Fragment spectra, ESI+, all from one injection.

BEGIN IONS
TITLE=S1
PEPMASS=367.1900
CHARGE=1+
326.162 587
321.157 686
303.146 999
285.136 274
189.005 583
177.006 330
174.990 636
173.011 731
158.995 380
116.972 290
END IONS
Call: No annotation. Elutes at 454 s.

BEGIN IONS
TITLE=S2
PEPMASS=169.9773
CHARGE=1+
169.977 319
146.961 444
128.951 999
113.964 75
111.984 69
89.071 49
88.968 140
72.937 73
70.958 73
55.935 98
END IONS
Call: Likely inorganic or metal-containing ion. Elutes at 459 s.

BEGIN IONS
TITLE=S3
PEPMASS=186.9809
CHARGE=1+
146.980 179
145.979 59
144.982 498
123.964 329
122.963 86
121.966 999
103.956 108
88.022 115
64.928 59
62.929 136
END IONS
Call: Likely inorganic or metal-containing ion. Elutes at 442 s.

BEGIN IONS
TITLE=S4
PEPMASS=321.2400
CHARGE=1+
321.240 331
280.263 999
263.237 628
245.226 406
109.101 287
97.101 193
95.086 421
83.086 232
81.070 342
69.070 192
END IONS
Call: Ion C18H34NaO3+, likely [M+Na]+ of C18H34O3; structure open. Likely class: Fatty Acyls. This ion alone may not settle the call. Elutes at 444 s.

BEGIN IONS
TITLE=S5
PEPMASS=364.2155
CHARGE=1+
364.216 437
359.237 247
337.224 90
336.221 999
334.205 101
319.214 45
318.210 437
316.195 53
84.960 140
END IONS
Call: Precursor loses CO to 336.221, CH2O to 334.205, CH2O2 to 318.210. Formula candidates: C17H34NO5S+ (score 0.40, explains 57%). Elutes at 438 s.

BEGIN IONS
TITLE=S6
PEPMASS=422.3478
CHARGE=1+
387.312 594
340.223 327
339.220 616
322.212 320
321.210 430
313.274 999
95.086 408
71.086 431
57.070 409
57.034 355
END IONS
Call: Precursor loses H2O + NH3 to 387.312. Tentatively [3-(2,3-dihydroxypropoxy)-2-hydroxypropyl] hexadecanoate, CCCCCCCCCCCCCCCC(=O)OCC(O)COCC(O)CO or a related isomer (C22H44O6, [M+NH4]+). Likely class: Glycerolipids. Elutes at 444 s.
Structure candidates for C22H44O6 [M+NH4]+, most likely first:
- [3-(2,3-dihydroxypropoxy)-2-hydroxypropyl] hexadecanoate, CCCCCCCCCCCCCCCC(=O)OCC(O)COCC(O)CO (0.35)
- [2-(2,3-dihydroxypropoxy)-3-hydroxypropyl] hexadecanoate, CCCCCCCCCCCCCCCC(=O)OCC(CO)OCC(O)CO (0.08)
- other (0.57)

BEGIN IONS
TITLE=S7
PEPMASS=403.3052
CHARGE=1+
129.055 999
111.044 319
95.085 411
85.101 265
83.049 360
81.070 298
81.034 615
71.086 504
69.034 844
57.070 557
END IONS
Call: Fragments: 129.055 C6H9O3+, 81.034 C5H5O+, 69.034 C4H5O+, 57.070 C4H9+. Tentatively Span 40, CCCCCCCCCCCCCCCC(=O)OCC(O)C1OCC(O)C1O or a related isomer (C22H42O6, [M+H]+). Likely class: Fatty Acyls. Elutes at 445 s.
Structure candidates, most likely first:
- Span 40, CCCCCCCCCCCCCCCC(=O)OCC(O)C1OCC(O)C1O as [M+H]+ (0.66)
- CCCCCCCCCCCCCCCC(=O)OC(C(O)CO)C(O)C(O)CO as [M+H-H2O]+ (0.07)
- CCCCCCCCCCCCCCCC(=O)OC(CO)C(O)C(O)C(O)CO as [M+H-H2O]+ (0.06)
- 2,3,4,5,6-pentahydroxyhexyl hexadecanoate, CCCCCCCCCCCCCCCC(=O)OCC(O)C(O)C(O)C(O)CO as [M+H-H2O]+ (0.05)
- CCCCCCCCCCCCCCCC(=O)OC(CO)C1OCC(O)C1O as [M+H]+ (0.04)
- other (0.12)

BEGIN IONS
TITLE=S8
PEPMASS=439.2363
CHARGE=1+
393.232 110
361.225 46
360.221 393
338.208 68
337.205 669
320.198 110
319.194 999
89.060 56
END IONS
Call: Precursor loses CH2O2 to 393.232. Low-mass fragments fit 89.060 C4H9O2+. Formula candidates: C21H35N4O4S+ (score 0.10, explains 93%). Elutes at 448 s.

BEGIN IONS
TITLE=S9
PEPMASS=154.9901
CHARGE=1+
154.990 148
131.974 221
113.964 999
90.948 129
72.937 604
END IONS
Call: Likely inorganic or metal-containing ion. Elutes at 457 s.

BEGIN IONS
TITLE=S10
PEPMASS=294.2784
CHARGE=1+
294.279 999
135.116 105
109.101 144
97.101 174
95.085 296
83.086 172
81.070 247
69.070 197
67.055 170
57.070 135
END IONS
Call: Ion formula probably C19H36NO+. This ion alone may not settle the call. Elutes at 454 s.

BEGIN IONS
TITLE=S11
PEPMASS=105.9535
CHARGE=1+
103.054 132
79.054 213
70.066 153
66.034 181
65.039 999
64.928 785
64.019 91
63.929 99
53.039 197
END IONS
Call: Likely inorganic or metal-containing ion. A better scan would help confirm this. Elutes at 451 s.

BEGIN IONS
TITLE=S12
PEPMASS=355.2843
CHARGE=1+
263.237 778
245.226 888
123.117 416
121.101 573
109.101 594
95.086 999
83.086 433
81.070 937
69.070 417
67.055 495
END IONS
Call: Ion C21H39O4+, likely [M+H]+ of C21H38O4; structure open. Elutes at 447 s.

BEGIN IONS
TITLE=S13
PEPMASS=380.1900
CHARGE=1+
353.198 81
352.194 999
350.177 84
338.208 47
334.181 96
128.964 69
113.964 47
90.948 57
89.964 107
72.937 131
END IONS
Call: Formula candidates: C20H30NO4S+ (score 0.12, explains 42%). Elutes at 439 s.

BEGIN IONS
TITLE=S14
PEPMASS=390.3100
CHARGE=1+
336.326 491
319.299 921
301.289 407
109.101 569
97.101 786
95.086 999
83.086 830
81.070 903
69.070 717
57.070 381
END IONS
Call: Low-mass fragments fit 97.101 C7H13+, 95.086 C7H11+, 83.086 C6H11+, 81.070 C6H9+, 69.070 C5H9+. Elutes at 462 s.

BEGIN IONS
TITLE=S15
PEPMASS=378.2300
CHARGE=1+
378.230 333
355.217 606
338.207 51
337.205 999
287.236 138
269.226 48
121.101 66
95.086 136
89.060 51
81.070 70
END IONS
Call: Low-mass fragments fit 121.101 C9H13+, 95.086 C7H11+, 89.060 C4H9O2+, 81.070 C6H9+. Elutes at 445 s.

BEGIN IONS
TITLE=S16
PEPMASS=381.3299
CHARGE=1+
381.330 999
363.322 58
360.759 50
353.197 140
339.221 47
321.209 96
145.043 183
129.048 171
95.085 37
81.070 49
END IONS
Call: Low-mass fragments fit 95.085 C7H11+, 81.070 C6H9+. Elutes at 443 s.

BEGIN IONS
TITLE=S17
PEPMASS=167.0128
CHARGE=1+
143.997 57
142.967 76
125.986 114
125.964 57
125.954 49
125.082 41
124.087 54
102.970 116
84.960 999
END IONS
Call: Likely inorganic or metal-containing ion. Elutes at 442 s.

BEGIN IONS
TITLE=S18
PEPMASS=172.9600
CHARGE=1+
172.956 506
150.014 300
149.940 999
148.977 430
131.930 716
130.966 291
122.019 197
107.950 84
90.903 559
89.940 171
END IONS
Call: Likely inorganic or metal-containing ion. Elutes at 444 s.

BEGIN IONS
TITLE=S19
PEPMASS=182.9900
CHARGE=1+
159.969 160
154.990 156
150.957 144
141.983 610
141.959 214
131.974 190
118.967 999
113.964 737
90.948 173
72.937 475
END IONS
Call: Likely inorganic or metal-containing ion. Elutes at 458 s.

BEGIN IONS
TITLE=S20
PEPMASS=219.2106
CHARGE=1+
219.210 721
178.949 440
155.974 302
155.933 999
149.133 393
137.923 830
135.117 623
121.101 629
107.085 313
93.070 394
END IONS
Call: Assigned ions: 149.133 C11H17+, 135.117 C10H15+, 121.101 C9H13+, 107.085 C8H11+, 93.070 C7H9+. Composition C16H27+; not identified further. Elutes at 455 s.

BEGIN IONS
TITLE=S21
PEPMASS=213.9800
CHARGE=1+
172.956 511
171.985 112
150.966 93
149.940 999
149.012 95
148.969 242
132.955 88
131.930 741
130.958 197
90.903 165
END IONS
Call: Likely inorganic or metal-containing ion. Elutes at 459 s.

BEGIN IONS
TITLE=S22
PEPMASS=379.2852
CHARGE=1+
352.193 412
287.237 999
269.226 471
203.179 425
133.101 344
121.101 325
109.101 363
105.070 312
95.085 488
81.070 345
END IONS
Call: Main product ions: 287.237 C20H31O+, 269.226 C20H29+, 203.179 C15H23+, 95.085 C7H11+. A weak lead: MG 20:4, C23H38O4, [M+H]+. Elutes at 446 s.

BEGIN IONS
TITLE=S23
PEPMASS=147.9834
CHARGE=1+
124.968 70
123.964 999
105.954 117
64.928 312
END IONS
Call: Likely inorganic or metal-containing ion. Elutes at 454 s.

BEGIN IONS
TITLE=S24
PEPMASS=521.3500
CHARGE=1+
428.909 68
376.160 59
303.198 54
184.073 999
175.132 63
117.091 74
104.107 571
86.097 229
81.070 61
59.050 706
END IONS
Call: Low-mass fragments fit 117.091 C6H13O2+, 104.107 C5H14NO+, 86.097 C5H12N+, 81.070 C6H9+, 59.050 C3H7O+. Elutes at 442 s.

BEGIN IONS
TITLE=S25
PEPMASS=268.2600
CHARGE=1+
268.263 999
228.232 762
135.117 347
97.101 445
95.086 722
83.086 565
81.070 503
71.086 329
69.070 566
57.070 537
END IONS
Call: Low-mass fragments fit 57.070 C4H9+. Elutes at 441 s.

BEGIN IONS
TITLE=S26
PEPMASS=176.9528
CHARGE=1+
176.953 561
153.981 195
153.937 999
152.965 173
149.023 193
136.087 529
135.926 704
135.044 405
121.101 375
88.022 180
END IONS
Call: No annotation. Elutes at 450 s.

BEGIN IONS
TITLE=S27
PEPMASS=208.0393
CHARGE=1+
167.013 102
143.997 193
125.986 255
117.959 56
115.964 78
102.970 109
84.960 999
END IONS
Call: Likely calcium adduct ion: CaC7H10N3O2+. Elutes at 454 s.

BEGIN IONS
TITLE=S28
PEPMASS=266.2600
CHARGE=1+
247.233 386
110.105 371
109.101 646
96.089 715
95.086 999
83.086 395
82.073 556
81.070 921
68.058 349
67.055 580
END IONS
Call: Low-mass fragments fit 109.101 C8H13+, 95.086 C7H11+, 83.086 C6H11+, 81.070 C6H9+, 67.055 C5H7+. Elutes at 438 s.

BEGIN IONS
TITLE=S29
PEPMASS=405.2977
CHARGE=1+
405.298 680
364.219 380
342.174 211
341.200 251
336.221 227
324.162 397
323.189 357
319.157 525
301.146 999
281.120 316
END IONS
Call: Not annotated. Elutes at 453 s.

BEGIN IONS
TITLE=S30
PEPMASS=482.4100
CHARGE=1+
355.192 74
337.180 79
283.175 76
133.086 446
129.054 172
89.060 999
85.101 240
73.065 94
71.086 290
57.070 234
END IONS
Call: Low-mass fragments fit 133.086 C6H13O3+, 89.060 C4H9O2+, 85.101 C6H13+, 71.086 C5H11+, 57.070 C4H9+. Elutes at 453 s.

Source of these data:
Organism: Mus musculus
Acquired on: Q Exactive
Extract: methanol-water (4:1)
Method: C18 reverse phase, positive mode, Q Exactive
Treatment: sleep deprivation
Material: serum
Strain: C57BL/6N
Data set: ONR Primary - plasma
